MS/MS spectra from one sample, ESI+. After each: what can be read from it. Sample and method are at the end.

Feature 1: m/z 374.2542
(53.002 7) = C3HO+; (55.054 4) = C4H7+;
(58.065 15) = C3H8N+; (59.049 10) = C3H7O+;
(69.034 25) = C4H5O+; (69.070 100) = C5H9+;
(70.065 9) = C4H8N+; (71.049 10) = C4H7O+;
(72.081 72) = C4H10N+; (79.054 5) = C6H7+;
(81.034 8) = C5H5O+; (83.049 6) = C5H7O+;
(84.081 6) = C5H10N+; (85.028 23) = C4H5O2+;
(85.065 10) = C5H9O+; (87.044 12) = C4H7O2+;
(88.076 14) = C4H10NO+; (97.065 54) = C6H9O+;
(98.097 53) = C6H12N+; (99.080 8) = C6H11O+;
(113.060 60) = C6H9O2+; (116.071 47) = C5H10NO2+;
(116.107 56) = C6H14NO+; (125.060 17) = C7H9O2+;
(156.139 4) = C9H18NO+; (157.086 14) = C8H13O3+;
(158.117 63) = C8H16NO2+; (159.121 5);
(286.230 5); (296.214 18);
(300.217 5) = C16H30NO4+ (C3H6O2 lost); (374.254 81) = C19H36NO6+ precursor
Result: Tentative composition C19H36NO6+. Confidence 0.59. Elutes at 266 s.

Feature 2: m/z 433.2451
(70.065 100) = C4H8N+; (71.085 9) = C5H11+;
(86.097 12) = C5H12N+; (120.081 8) = C8H10N+;
(143.118 7) = C7H15N2O+; (149.023 6) = C8H5O3+;
(229.154 4) = C11H21N2O3+; (263.139 59) = C14H19N2O3+ (C8H14N2O2 lost)
Result: [M+H]+ of C22H32N4O5; a weak lead is CC(N)C(=O)NC(C(=O)N1CCCC1C(=O)NC(Cc1ccccc1)C(=O)O)C(C)C or something close to it. Likely class: Polypeptides. Confidence 0.52. Elutes at 267 s.
Chance of each structure for C22H32N4O5 [M+H]+: CC(N)C(=O)NC(C(=O)N1CCCC1C(=O)NC(Cc1ccccc1)C(=O)O)C(C)C (25%); CCC(C)C(NC(=O)CN)C(=O)N1CCCC1C(=O)NC(Cc1ccccc1)C(=O)O (in silico) (4%); none of these (71%)

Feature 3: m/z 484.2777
(70.065 28) = C4H8N+; (72.081 5) = C4H10N+;
(84.044 47) = C4H6NO+; (86.096 100) = C5H12N+;
(116.071 4) = C5H10NO2+; (120.081 8) = C8H10N+;
(129.066 19) = C5H9N2O2+; (215.139 8) = C10H19N2O3+;
(240.097 16) = C10H14N3O4+; (245.186 13) = C12H25N2O3+;
(325.186 8); (353.182 14) = C16H25N4O5+ (C6H13NO2 lost)
Result: Ion C22H38N5O7+, likely [M+H]+ of C22H37N5O7; structure open. Confidence 0.85. Elutes at 267 s.
Chance of each structure for C22H37N5O7 [M+H]+: CCC(C)C(NC(=O)C(NC(=O)C(CCC(N)=O)NC(=O)C1CCC(=O)N1)C(C)CC)C(=O)O (in silico) (6%); CCC(C)C(NC(=O)C(CCC(N)=O)NC(=O)C1CCC(=O)N1)C(=O)NC(CC(C)C)C(=O)O (in silico) (4%); none of these (90%)

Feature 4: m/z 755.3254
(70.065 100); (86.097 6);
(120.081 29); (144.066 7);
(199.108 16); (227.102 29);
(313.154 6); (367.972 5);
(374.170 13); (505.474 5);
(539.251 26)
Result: By mass alone: 144.066 C6H10NO3+, 120.081 C8H10N+, 86.097 C5H12N+, 70.065 C4H8N+. Possible markers: 120.081 (phenylalanine immonium), 70.065 (proline immonium). Elutes at 270 s.

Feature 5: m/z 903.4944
(70.065 100) = C4H8N+; (79.922 5);
(115.087 19) = C5H11N2O+; (120.081 9) = C8H10N+;
(150.821 5); (210.124 5) = C10H16N3O2+;
(212.140 13) = C10H18N3O2+; (238.120 6);
(255.144 13); (291.798 5);
(402.212 7) = C19H32NO8+; (449.240 6);
(497.289 5); (602.328 11);
(703.368 9); (873.854 5)
Result: Tentative composition C42H67N10O12+. Confidence 0.64. Elutes at 271 s.

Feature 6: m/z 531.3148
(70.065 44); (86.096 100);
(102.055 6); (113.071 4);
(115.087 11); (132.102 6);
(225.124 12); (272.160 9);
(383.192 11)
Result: By mass alone: 132.102 C6H14NO2+, 115.087 C5H11N2O+, 102.055 C4H8NO2+, 86.096 C5H12N+, 70.065 C4H8N+. Possible markers: 86.096 (leucine or isoleucine immonium), 70.065 (proline immonium). Elutes at 272 s.

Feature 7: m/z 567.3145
(70.065 100) = C4H8N+; (86.096 29) = C5H12N+;
(155.082 7) = C7H11N2O2+; (181.062 5);
(250.118 6); (266.113 16) = C12H16N3O4+;
(295.139 7) = C12H23O8+; (323.135 26) = C14H19N4O5+;
(408.223 21) = C19H30N5O5+ (C7H13NO3 lost); (436.218 10) = C20H30N5O6+ (C6H13NO2 lost)
Result: Ion C26H43N6O8+, likely [M+H]+ of C26H42N6O8; structure open. A better scan would help confirm this. Confidence 0.88. Elutes at 275 s.
Chance of each structure for C26H42N6O8 [M+H]+: CCC(C)C(NC(=O)C(CC(N)=O)NC(=O)C1CCC(=O)N1)C(=O)NC(C(=O)N1CCCC1C(=O)O)C(C)CC (in silico) (11%); none of these (89%)

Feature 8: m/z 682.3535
(70.065 26) = C4H8N+; (86.097 7) = C5H12N+;
(110.071 6) = C5H8N3+; (146.072 7) = C10H10O+•;
(163.149 5) = C12H19+; (222.212 6);
(293.159 8); (349.104 6);
(440.228 12); (486.234 10);
(583.286 7); (586.397 8);
(682.353 100) = C32H49N7NaO8+ precursor
Result: Ion C32H49N7NaO8+, likely [M+Na]+ of C32H49N7O8; structure open. A better scan would help confirm this. Confidence 0.91. Elutes at 275 s.

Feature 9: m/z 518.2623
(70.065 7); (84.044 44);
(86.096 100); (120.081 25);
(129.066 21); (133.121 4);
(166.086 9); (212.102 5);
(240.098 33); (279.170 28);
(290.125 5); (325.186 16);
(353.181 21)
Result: By mass alone: 129.066 C5H9N2O2+, 120.081 C8H10N+, 86.096 C5H12N+, 84.044 C4H6NO+, 70.065 C4H8N+. Possible markers: 120.081 (phenylalanine immonium), 86.096 (leucine or isoleucine immonium), 84.044 (glutamate or glutamine fragment). Elutes at 275 s.

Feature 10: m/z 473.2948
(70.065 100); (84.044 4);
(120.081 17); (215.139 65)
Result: By mass alone: 120.081 C8H10N+, 70.065 C4H8N+. Possible markers: 120.081 (phenylalanine immonium), 70.065 (proline immonium). Elutes at 278 s.

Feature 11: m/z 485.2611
(69.070 4) = C5H9+; (84.044 65) = C4H6NO+;
(86.096 100) = C5H12N+; (102.055 55) = C4H8NO2+;
(129.066 13) = C5H9N2O2+; (132.102 16) = C6H14NO2+;
(178.052 5); (197.128 45) = C10H17N2O2+;
(213.242 5); (220.275 5);
(225.123 17) = C11H17N2O3+; (243.134 15) = C11H19N2O4+;
(320.109 4) = C11H18N3O8+ (C11H19N lost); (326.171 5) = C15H24N3O5+ (C7H13NO3 lost);
(354.165 9) = C16H24N3O6+ (C6H13NO2 lost)
Result: Ion C22H37N4O8+, likely [M+H]+ of C22H36N4O8; structure open. Confidence 0.90. Elutes at 279 s.

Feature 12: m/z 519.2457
(70.065 100) = C4H8N+; (71.068 8);
(84.044 5) = C4H6NO+; (86.096 14) = C5H12N+;
(120.081 25) = C8H10N+; (215.139 58) = C10H19N2O3+;
(216.142 13)
Result: Ion C25H35N4O8+, likely [M+H]+ of C25H34N4O8; structure open. A better scan would help confirm this. Confidence 0.90. Elutes at 279 s.
Chance of each structure for C25H34N4O8 [M+H]+: CC(C)CC(NC(=O)C(Cc1ccccc1)NC(=O)C(CCC(=O)O)NC(=O)C1CCC(=O)N1)C(=O)O (in silico) (14%); none of these (86%)

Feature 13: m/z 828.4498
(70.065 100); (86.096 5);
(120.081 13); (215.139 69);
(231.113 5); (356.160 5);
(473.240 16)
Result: By mass alone: 120.081 C8H10N+, 70.065 C4H8N+. Possible markers: 70.065 (proline immonium). Elutes at 280 s.

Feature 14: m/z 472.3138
(69.070 5) = C5H9+; (70.065 83) = C4H8N+;
(84.044 14) = C4H6NO+; (86.096 100) = C5H12N+;
(120.081 14) = C8H10N+; (132.102 45) = C6H14NO2+;
(157.134 11) = C8H17N2O+; (197.128 10) = C10H17N2O2+;
(203.139 41) = C9H19N2O3+; (215.139 30) = C10H19N2O3+;
(296.160 17) = C14H22N3O4+ (C8H20N2O2 lost); (381.250 9) = C19H33N4O4+ (C3H9NO2 lost);
(409.246 4); (427.255 12) = C20H35N4O6+ (C2H7N lost)
Result: Ion C22H42N5O6+, likely [M+H]+ of C22H41N5O6; structure open. A better scan would help confirm this. Confidence 0.85. Elutes at 280 s.

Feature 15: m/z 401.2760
(84.044 14) = C4H6NO+; (86.096 100) = C5H12N+;
(132.102 87) = C6H14NO2+; (197.128 15) = C10H17N2O2+;
(356.217 12) = C17H30N3O5+ (C2H7N lost)
Result: Tentative composition C19H37N4O5+. Another ion of the same compound would help confirm this. Confidence 0.74. Elutes at 281 s.

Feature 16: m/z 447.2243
(84.044 16) = C4H6NO+; (86.096 36) = C5H12N+;
(103.054 4) = C8H7+; (120.081 100) = C8H10N+;
(166.086 47) = C9H12NO2+; (177.102 14) = C10H13N2O+;
(197.128 17) = C10H17N2O2+; (223.108 47) = C11H15N2O3+;
(225.123 12) = C11H17N2O3+; (260.027 4);
(393.199 5)
Result: Ion C22H31N4O6+, likely [M+H]+ of C22H30N4O6; structure open. Likely class: Polypeptides. Confidence 0.74. Elutes at 282 s.

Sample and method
Organism or sample type: Homo sapiens
MS platform: Q Exactive
Clinical group: cystic fibrosis
Treatment: before Trikafta
Title: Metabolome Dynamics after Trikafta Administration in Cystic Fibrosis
